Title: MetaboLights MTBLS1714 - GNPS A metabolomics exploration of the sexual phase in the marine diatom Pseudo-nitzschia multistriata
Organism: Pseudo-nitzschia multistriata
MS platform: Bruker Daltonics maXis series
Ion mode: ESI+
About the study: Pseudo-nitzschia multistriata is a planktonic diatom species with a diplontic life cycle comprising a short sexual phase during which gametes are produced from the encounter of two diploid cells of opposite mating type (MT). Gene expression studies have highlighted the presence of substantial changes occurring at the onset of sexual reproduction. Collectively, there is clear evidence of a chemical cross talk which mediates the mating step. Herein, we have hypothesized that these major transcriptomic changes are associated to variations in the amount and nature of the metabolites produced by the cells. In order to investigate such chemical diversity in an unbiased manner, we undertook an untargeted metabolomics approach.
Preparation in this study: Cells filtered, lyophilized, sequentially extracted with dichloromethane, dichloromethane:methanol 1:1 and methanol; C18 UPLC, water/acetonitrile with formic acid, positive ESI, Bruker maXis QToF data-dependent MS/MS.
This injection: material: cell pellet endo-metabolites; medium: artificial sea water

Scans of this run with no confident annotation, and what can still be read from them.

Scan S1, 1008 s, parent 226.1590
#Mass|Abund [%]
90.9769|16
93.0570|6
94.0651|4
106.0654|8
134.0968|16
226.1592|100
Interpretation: The ion is C16H20N+.
Fragment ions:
226.1592 C16H20N+ precursor
134.0968 C9H12N+ (C7H8 lost)
106.0654 C7H8N+
94.0651 C6H8N+
93.0570 C6H7N+•

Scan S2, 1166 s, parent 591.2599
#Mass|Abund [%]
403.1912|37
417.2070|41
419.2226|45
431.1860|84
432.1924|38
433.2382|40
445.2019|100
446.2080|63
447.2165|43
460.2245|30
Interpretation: Ion formula probably C35H35N4O5+.
Fragment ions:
460.2245 C27H30N3O4+
446.2080 C26H28N3O4+
432.1924 C25H26N3O4+

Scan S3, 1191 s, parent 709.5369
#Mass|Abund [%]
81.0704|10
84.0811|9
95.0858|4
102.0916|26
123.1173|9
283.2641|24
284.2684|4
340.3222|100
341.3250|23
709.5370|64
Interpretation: Small ions: 123.1173 C9H15+, 102.0916 C5H12NO+, 84.0811 C5H10N+, 81.0704 C6H9+.

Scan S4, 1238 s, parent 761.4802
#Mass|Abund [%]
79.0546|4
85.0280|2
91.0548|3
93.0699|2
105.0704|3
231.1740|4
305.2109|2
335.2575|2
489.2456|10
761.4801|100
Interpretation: Small ions: 105.0704 C8H9+, 93.0699 C7H9+, 91.0548 C7H7+, 85.0280 C4H5O2+, 79.0546 C6H7+.

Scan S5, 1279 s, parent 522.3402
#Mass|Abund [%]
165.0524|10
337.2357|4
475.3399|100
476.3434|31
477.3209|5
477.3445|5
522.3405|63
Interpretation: Ion formula probably C27H49NNaO7+.

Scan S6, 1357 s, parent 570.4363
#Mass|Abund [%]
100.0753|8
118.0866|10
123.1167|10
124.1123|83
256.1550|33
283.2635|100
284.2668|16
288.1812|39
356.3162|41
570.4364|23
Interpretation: Ion formula probably C32H60NO7+.
Fragment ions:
570.4364 C32H60NO7+ precursor
356.3162 C21H42NO3+
288.1812 C14H26NO5+
283.2635 C18H35O2+
256.1550 C13H22NO4+
124.1123 C8H14N+
123.1167 C9H15+
118.0866 C5H12NO2+
100.0753 C5H10NO+

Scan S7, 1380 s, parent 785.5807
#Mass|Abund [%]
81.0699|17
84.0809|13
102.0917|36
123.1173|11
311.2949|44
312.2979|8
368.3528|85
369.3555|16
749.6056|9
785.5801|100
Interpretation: Losses from the precursor: HCl to 749.6056. Small ions: 123.1173 C9H15+, 102.0917 C5H12NO+, 84.0809 C5H10N+, 81.0699 C6H9+.

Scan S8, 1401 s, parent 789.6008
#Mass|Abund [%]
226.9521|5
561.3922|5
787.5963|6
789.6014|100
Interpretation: Ion formula probably C49H82NaO6+.
